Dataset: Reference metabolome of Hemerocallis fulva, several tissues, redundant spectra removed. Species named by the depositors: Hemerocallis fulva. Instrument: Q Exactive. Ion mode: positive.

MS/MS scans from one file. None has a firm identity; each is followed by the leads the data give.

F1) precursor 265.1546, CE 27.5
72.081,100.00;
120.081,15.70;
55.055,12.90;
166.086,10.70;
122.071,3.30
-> Likely Valylphenylalanine, CC(C)C(N)C(=O)NC(Cc1ccccc1)C(=O)O or a close isomer (C14H20N2O3, [M+H]+). Likely class: Carboxylic acids and derivatives.
Peak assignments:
166.086 C9H12NO2+ (loss of C5H9NO)
120.081 C8H10N+
72.081 C4H10N+
55.055 C4H7+
Chance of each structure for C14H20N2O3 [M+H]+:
Valylphenylalanine, CC(C)C(N)C(=O)NC(Cc1ccccc1)C(=O)O 0.77
not listed 0.23

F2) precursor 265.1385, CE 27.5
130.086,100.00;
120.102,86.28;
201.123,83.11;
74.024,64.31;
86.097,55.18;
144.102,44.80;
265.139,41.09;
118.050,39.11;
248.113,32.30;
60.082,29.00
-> Mass differences fit NH3 to 248.113, CH2O2 + H2O to 201.123. Small ions: 144.102 C7H14NO2+, 130.086 C6H12NO2+, 120.102 C5H14NO2+, 118.050 C4H8NO3+. No formula scored well. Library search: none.

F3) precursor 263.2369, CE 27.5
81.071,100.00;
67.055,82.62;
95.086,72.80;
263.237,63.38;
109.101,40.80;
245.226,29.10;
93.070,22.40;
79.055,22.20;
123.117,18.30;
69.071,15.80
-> Composition C18H31O+; not identified further. Likely class: Fatty Acyls.
Peak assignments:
263.237 C18H31O+ precursor
245.226 C18H29+ (loss of H2O)
123.117 C9H15+
109.101 C8H13+
95.086 C7H11+
93.070 C7H9+
81.071 C6H9+
79.055 C6H7+
69.071 C5H9+
67.055 C5H7+

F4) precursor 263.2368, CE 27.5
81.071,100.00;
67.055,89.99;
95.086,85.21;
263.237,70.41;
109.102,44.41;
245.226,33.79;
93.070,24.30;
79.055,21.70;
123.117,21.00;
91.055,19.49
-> Composition C18H31O+; not identified further. Likely class: Fatty Acyls.
Peak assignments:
263.237 C18H31O+ precursor
245.226 C18H29+ (loss of H2O)
123.117 C9H15+
109.102 C8H13+
95.086 C7H11+
93.070 C7H9+
91.055 C7H7+
81.071 C6H9+
79.055 C6H7+
67.055 C5H7+

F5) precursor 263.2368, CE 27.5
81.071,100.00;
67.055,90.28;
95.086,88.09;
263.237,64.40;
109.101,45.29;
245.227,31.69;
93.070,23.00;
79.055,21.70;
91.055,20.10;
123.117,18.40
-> Composition C18H31O+; not identified further. Likely class: Fatty Acyls.
Peak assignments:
263.237 C18H31O+ precursor
245.227 C18H29+ (loss of H2O)
123.117 C9H15+
109.101 C8H13+
95.086 C7H11+
93.070 C7H9+
91.055 C7H7+
81.071 C6H9+
79.055 C6H7+
67.055 C5H7+

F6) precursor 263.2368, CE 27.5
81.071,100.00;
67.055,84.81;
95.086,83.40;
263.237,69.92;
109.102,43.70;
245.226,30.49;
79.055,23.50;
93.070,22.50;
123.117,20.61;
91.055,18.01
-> Composition C18H31O+; not identified further.
Peak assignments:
263.237 C18H31O+ precursor
245.226 C18H29+ (loss of H2O)
123.117 C9H15+
109.102 C8H13+
95.086 C7H11+
93.070 C7H9+
91.055 C7H7+
81.071 C6H9+
79.055 C6H7+
67.055 C5H7+

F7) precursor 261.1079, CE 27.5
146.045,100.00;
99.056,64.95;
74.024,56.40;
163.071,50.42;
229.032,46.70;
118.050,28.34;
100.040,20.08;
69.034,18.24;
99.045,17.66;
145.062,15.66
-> C10H17N2O6+; most likely C10H16N2O6 as [M+H]+. No structure assigned. Likely class: Carboxylic acids and derivatives.
Peak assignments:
163.071 C5H11N2O4+ (loss of C5H6O2)
146.045 C5H8NO4+
145.062 C5H9N2O3+
118.050 C4H8NO3+
100.040 C4H6NO2+
99.056 C4H7N2O+
99.045 C5H7O2+
74.024 C2H4NO2+
69.034 C4H5O+
Chance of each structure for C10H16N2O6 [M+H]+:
Oxypinnatanine, NC(CC(O)C(=O)NC1OCC=C1CO)C(=O)O 0.46
not listed 0.54

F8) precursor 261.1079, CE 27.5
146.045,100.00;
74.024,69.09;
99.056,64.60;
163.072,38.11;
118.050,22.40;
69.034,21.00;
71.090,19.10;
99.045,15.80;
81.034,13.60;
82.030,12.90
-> C10H17N2O6+; most likely C10H16N2O6 as [M+H]+. No structure assigned. Likely class: Carboxylic acids and derivatives.
Peak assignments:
163.072 C5H11N2O4+ (loss of C5H6O2)
146.045 C5H8NO4+
118.050 C4H8NO3+
99.056 C4H7N2O+
99.045 C5H7O2+
82.030 C4H4NO+
81.034 C5H5O+
74.024 C2H4NO2+
69.034 C4H5O+
Chance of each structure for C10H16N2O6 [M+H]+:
Oxypinnatanine, NC(CC(O)C(=O)NC1OCC=C1CO)C(=O)O 0.46
not listed 0.54

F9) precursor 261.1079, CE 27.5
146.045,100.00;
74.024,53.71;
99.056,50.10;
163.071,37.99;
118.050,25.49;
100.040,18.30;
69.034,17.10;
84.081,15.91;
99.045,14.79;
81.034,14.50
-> C10H17N2O6+; most likely C10H16N2O6 as [M+H]+. No structure assigned. Likely class: Carboxylic acids and derivatives.
Peak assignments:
163.071 C5H11N2O4+ (loss of C5H6O2)
146.045 C5H8NO4+
118.050 C4H8NO3+
100.040 C4H6NO2+
99.056 C4H7N2O+
99.045 C5H7O2+
84.081 C5H10N+
81.034 C5H5O+
74.024 C2H4NO2+
69.034 C4H5O+
Chance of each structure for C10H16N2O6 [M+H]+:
Oxypinnatanine, NC(CC(O)C(=O)NC1OCC=C1CO)C(=O)O 0.46
not listed 0.54

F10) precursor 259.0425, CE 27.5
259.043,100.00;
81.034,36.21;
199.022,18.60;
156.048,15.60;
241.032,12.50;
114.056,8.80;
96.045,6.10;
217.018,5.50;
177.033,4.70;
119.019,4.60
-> Mass differences fit H2O to 241.032, C2H4O2 to 199.022. Small ions: 96.045 C5H6NO+. No formula scored well. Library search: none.

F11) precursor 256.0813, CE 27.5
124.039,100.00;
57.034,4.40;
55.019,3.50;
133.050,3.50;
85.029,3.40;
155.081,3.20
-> Likely ribosylnicotinic acid, O=C([O-])c1ccc[n+](C2OC(CO)C(O)C2O)c1 (C11H14NO6, [M]+). Likely class: Organooxygen compounds.
Peak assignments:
124.039 C6H6NO2+ (piece *[n+]1cccc(C(=O)[O-])c1)
57.034 C3H5O+
Chance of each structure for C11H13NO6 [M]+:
ribosylnicotinic acid, O=C([O-])c1ccc[n+](C2OC(CO)C(O)C2O)c1 0.82
not listed 0.18

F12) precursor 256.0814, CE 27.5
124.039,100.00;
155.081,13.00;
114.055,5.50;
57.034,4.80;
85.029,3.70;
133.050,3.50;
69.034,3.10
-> Tentatively ribosylnicotinic acid, O=C([O-])c1ccc[n+](C2OC(CO)C(O)C2O)c1 (C11H13NO6, [M+H]+).
Peak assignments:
124.039 C6H6NO2+
114.055 C5H8NO2+
57.034 C3H5O+
Chance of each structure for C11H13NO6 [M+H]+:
ribosylnicotinic acid, O=C([O-])c1ccc[n+](C2OC(CO)C(O)C2O)c1 0.69
O=C([O-])c1ccc[n+](C2OCC(O)C(O)C2O)c1 0.06
not listed 0.25

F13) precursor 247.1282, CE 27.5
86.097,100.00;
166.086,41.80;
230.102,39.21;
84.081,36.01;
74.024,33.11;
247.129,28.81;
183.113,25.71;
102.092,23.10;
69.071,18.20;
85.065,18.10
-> Best ion formula, uncertain: C10H19N2O5+.
Peak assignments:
247.129 C10H19N2O5+ precursor
230.102 C10H16NO5+ (loss of NH3)
183.113 C9H15N2O2+ (loss of CH2O2 + H2O)
166.086 C9H12NO2+ (loss of CH7NO3)
102.092 C5H12NO+
86.097 C5H12N+
85.065 C5H9O+
84.081 C5H10N+
74.024 C2H4NO2+
69.071 C5H9+

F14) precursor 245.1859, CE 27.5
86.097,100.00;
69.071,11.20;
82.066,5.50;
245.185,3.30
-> [M+H]+ of C12H24N2O3; a weak lead is H-Leu-Ile-OH, CCC(C)C(NC(=O)C(N)CC(C)C)C(=O)O or something close to it. Likely class: Carboxylic acids and derivatives.
Peak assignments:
245.185 C12H25N2O3+ precursor
86.097 C5H12N+
82.066 C5H8N+
69.071 C5H9+
Chance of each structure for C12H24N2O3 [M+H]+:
Isoleucylisoleucine, CCC(C)C(N)C(=O)NC(C(=O)O)C(C)CC 0.06
Leucylleucine, CC(C)CC(N)C(=O)NC(CC(C)C)C(=O)O 0.05
H-Leu-Ile-OH, CCC(C)C(NC(=O)C(N)CC(C)C)C(=O)O 0.05
H-Ile-Leu-OH, CCC(C)C(N)C(=O)NC(CC(C)C)C(=O)O 0.04
not listed 0.80

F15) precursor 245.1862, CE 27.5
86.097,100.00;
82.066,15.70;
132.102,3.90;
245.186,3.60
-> [M+H]+ of C12H24N2O3; a weak lead is Leucylleucine, CC(C)CC(N)C(=O)NC(CC(C)C)C(=O)O or something close to it.
Peak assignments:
245.186 C12H25N2O3+ precursor
86.097 C5H12N+
82.066 C5H8N+
Chance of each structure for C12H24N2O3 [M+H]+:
Leucylleucine, CC(C)CC(N)C(=O)NC(CC(C)C)C(=O)O 0.52
H-Leu-Ile-OH, CCC(C)C(NC(=O)C(N)CC(C)C)C(=O)O 0.07
H-Ile-Leu-OH, CCC(C)C(N)C(=O)NC(CC(C)C)C(=O)O 0.04
not listed 0.37

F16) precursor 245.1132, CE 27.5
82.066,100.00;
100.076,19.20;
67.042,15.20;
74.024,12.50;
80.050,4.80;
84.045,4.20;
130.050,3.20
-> C10H17N2O5+; most likely C10H16N2O5 as [M+H]+. No structure assigned. Likely class: Carboxylic acids and derivatives.
Peak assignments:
100.076 C5H10NO+
84.045 C4H6NO+
82.066 C5H8N+
80.050 C5H6N+
74.024 C2H4NO2+
Chance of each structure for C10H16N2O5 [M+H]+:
Pinnatanine, C=CC(=CNC(=O)C(O)CC(N)C(=O)O)CO 0.47
not listed 0.53

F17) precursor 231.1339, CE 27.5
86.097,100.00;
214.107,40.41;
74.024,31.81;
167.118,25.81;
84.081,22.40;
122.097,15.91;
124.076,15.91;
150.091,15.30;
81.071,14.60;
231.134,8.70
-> C10H19N2O4+; most likely C10H18N2O4 as [M+H]+. No structure assigned. Likely class: Carboxylic acids and derivatives.
Peak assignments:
231.134 C10H19N2O4+ precursor
214.107 C10H16NO4+ (loss of NH3)
167.118 C9H15N2O+ (loss of CH2O2 + H2O)
150.091 C9H12NO+ (loss of CH7NO3)
124.076 C7H10NO+
122.097 C8H12N+
86.097 C5H12N+
84.081 C5H10N+
81.071 C6H9+
74.024 C2H4NO2+

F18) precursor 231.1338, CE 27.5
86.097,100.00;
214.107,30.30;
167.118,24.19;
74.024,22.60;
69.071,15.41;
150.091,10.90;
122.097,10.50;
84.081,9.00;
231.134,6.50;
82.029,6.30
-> C10H19N2O4+; most likely C10H18N2O4 as [M+H]+. No structure assigned. Likely class: Carboxylic acids and derivatives.
Peak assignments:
231.134 C10H19N2O4+ precursor
214.107 C10H16NO4+ (loss of NH3)
167.118 C9H15N2O+ (loss of CH2O2 + H2O)
150.091 C9H12NO+ (loss of CH7NO3)
122.097 C8H12N+
86.097 C5H12N+
84.081 C5H10N+
82.029 C4H4NO+
74.024 C2H4NO2+
69.071 C5H9+

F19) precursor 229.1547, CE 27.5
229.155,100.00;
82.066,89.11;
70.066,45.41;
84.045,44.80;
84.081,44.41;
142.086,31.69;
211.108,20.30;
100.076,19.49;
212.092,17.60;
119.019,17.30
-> Best ion formula, uncertain: C11H21N2O3+. This spectrum alone may not be enough to confirm it.
Peak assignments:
229.155 C11H21N2O3+ precursor
142.086 C7H12NO2+ (loss of C4H9NO)
100.076 C5H10NO+
84.081 C5H10N+
84.045 C4H6NO+
82.066 C5H8N+
70.066 C4H8N+

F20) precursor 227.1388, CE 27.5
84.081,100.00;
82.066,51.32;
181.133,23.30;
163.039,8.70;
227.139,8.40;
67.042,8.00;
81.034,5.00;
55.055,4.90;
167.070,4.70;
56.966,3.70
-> C11H19N2O3+; most likely C11H18N2O3 as [M+H]+. No structure assigned.
Peak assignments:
227.139 C11H19N2O3+ precursor
181.133 C10H17N2O+ (loss of CH2O2)
167.070 C9H11O3+ (loss of C2H8N2)
84.081 C5H10N+
82.066 C5H8N+
81.034 C5H5O+
55.055 C4H7+

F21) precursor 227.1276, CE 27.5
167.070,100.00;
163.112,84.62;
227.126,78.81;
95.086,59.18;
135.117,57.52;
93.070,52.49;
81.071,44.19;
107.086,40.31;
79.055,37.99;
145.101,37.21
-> Mass differences fit CH2O2 + H2O to 163.112, C5H8O4 to 95.086, C6H10O4 to 81.071. Small ions: 163.112 C11H15O+, 135.117 C10H15+, 107.086 C8H11+, 95.086 C7H11+, 93.070 C7H9+. No formula scored well. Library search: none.

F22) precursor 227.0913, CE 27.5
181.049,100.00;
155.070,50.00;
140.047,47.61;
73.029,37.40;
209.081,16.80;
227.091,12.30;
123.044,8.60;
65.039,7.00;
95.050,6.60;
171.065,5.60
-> Tentatively COc1cc(C(=O)CCO)cc(OC)c1O (C11H14O5, [M+H]+). Likely class: Organooxygen compounds.
Peak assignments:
227.091 C11H15O5+ precursor
209.081 C11H13O4+ (loss of H2O)
181.049 C9H9O4+ (loss of C2H6O)
171.065 C8H11O4+ (loss of C3H4O)
155.070 C8H11O3+ (loss of C3H4O2)
140.047 C7H8O3+•
123.044 C7H7O2+
95.050 C6H7O+
73.029 C3H5O2+
65.039 C5H5+
Chance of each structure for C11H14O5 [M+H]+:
COc1cc(C(=O)CCO)cc(OC)c1O 0.67
not listed 0.33

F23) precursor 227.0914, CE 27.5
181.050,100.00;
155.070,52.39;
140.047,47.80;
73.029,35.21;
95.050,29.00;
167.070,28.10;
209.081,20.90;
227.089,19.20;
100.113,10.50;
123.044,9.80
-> Tentatively COc1cc(C(=O)CCO)cc(OC)c1O (C11H14O5, [M+H]+).
Peak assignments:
209.081 C11H13O4+ (loss of H2O)
181.050 C9H9O4+ (loss of C2H6O)
167.070 C9H11O3+ (loss of C2H4O2)
155.070 C8H11O3+ (loss of C3H4O2)
140.047 C7H8O3+•
123.044 C7H7O2+
95.050 C6H7O+
73.029 C3H5O2+
Chance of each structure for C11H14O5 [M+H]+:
COc1cc(C(=O)CCO)cc(OC)c1O 0.65
not listed 0.35

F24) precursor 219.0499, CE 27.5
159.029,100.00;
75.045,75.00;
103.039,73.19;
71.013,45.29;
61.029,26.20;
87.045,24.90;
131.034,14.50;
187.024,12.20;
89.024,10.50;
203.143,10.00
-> C8H11O7+; most likely C8H10O7 as [M+H]+. No structure assigned.
Peak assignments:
187.024 C7H7O6+ (loss of CH4O)
159.029 C6H7O5+ (loss of C2H4O2)
131.034 C5H7O4+ (loss of C3H4O3)
103.039 C4H7O3+
89.024 C3H5O3+
87.045 C4H7O2+
75.045 C3H7O2+
71.013 C3H3O2+
61.029 C2H5O2+

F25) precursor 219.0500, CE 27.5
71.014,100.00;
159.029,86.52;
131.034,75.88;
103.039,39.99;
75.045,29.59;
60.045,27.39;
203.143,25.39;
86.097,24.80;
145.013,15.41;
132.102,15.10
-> Mass differences fit C2H4O2 to 159.029. Small ions: 159.029 C6H7O5+, 145.013 C5H5O5+, 131.034 C5H7O4+, 103.039 C4H7O3+. No formula scored well. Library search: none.

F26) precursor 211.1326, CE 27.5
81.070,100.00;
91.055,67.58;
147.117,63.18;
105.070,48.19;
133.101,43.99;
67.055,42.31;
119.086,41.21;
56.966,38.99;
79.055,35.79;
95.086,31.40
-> Tentatively the lipid FA 12:2;O2 (C12H20O4, [M+H-H2O]+).
Peak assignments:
147.117 C11H15+ (loss of CH2O2 + H2O)
133.101 C10H13+ (loss of C2H6O3)
119.086 C9H11+ (loss of C3H8O3)
105.070 C8H9+
95.086 C7H11+
91.055 C7H7+
81.070 C6H9+
79.055 C6H7+
67.055 C5H7+

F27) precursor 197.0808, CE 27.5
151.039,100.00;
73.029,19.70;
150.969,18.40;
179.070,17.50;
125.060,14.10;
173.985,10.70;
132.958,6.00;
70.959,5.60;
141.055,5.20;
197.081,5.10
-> Tentatively beta-Hydroxypropiovanillone, COc1cc(C(=O)CCO)ccc1O (C10H12O4, [M+H]+). Likely class: Organooxygen compounds.
Peak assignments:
197.081 C10H13O4+ precursor
179.070 C10H11O3+ (loss of H2O)
151.039 C8H7O3+ (loss of C2H6O)
141.055 C7H9O3+ (loss of C3H4O)
125.060 C7H9O2+ (loss of C3H4O2)
73.029 C3H5O2+
Chance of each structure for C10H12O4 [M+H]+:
beta-Hydroxypropiovanillone, COc1cc(C(=O)CCO)ccc1O 0.62
not listed 0.38

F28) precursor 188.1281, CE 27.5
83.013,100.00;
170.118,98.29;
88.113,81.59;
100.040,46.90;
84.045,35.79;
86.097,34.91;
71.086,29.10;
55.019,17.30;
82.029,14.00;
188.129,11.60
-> C9H18NO3+; most likely C9H17NO3 as [M+H]+. No structure assigned.
Peak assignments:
188.129 C9H18NO3+ precursor
170.118 C9H16NO2+ (loss of H2O)
100.040 C4H6NO2+ (loss of C5H12O)
88.113 C5H14N+
86.097 C5H12N+
84.045 C4H6NO+
83.013 C4H3O2+
82.029 C4H4NO+
71.086 C5H11+
55.019 C3H3O+

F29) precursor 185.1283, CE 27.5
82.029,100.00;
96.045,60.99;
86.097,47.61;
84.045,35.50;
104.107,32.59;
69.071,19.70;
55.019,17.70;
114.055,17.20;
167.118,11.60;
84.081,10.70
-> C9H17N2O2+; most likely C9H16N2O2 as [M+H]+. No structure assigned.
Peak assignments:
167.118 C9H15N2O+ (loss of H2O)
114.055 C5H8NO2+ (loss of C4H9N)
104.107 C5H14NO+ (loss of C4H3NO)
96.045 C5H6NO+ (loss of C4H11NO)
86.097 C5H12N+ (loss of C4H5NO2)
84.081 C5H10N+
84.045 C4H6NO+
82.029 C4H4NO+
69.071 C5H9+
55.019 C3H3O+

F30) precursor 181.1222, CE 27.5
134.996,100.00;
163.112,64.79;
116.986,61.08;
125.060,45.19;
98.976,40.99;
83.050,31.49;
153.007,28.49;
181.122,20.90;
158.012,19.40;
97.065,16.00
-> Best ion formula, uncertain: C11H17O2+. This spectrum alone may not be enough to confirm it. Some main peaks are unassigned, so the spectrum may be mixed.

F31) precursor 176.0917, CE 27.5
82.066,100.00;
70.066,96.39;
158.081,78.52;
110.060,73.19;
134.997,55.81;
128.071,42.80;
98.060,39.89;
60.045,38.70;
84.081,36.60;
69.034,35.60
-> C7H14NO4+; most likely C7H13NO4 as [M+H]+. No structure assigned.
Peak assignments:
158.081 C7H12NO3+ (loss of H2O)
128.071 C6H10NO2+ (loss of CH4O2)
110.060 C6H8NO+ (loss of CH6O3)
98.060 C5H8NO+ (loss of C2H6O3)
84.081 C5H10N+ (loss of C2H4O4)
82.066 C5H8N+ (loss of C2H6O4)
70.066 C4H8N+
69.034 C4H5O+
60.045 C2H6NO+

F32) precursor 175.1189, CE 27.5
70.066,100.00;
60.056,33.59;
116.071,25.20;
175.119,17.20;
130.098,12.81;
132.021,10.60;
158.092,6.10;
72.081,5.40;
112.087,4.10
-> Tentatively Arginine, NC(N)=NCCCC(N)C(=O)O (C6H14N4O2, [M+H]+). Likely class: Carboxylic acids and derivatives.
Peak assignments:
175.119 C6H15N4O2+ precursor
158.092 C6H12N3O2+ (loss of NH3)
130.098 C5H12N3O+ (loss of CH3NO)
116.071 C5H10NO2+ (loss of CH5N3)
112.087 C5H10N3+ (loss of CH5NO2)
72.081 C4H10N+
70.066 C4H8N+
Chance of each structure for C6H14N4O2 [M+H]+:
Arginine, NC(N)=NCCCC(N)C(=O)O 0.69
not listed 0.31

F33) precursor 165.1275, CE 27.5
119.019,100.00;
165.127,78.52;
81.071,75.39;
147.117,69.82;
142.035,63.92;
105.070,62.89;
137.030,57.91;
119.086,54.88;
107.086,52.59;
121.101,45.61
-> Mass differences fit H2O to 147.117, C2H6O to 119.086. Small ions: 147.117 C11H15+, 121.101 C9H13+, 119.086 C9H11+, 107.086 C8H11+, 105.070 C8H9+. No formula scored well. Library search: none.

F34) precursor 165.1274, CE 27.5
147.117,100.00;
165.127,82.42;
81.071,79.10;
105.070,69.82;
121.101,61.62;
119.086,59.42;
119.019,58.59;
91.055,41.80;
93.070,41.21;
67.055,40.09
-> C11H17O+; most likely C11H16O as [M+H]+. No structure assigned. Likely class: Organooxygen compounds.
Peak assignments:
165.127 C11H17O+ precursor
147.117 C11H15+ (loss of H2O)
121.101 C9H13+ (loss of C2H4O)
119.086 C9H11+ (loss of C2H6O)
105.070 C8H9+ (loss of C3H8O)
93.070 C7H9+ (loss of C4H8O)
91.055 C7H7+ (loss of C4H10O)
81.071 C6H9+ (loss of C5H8O)
67.055 C5H7+ (loss of C6H10O)
Chance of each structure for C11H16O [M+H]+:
bicyclo[5.3.1]undec-7-en-2-one, O=C1CCCCC2=CCCC1C2 0.10
not listed 0.90
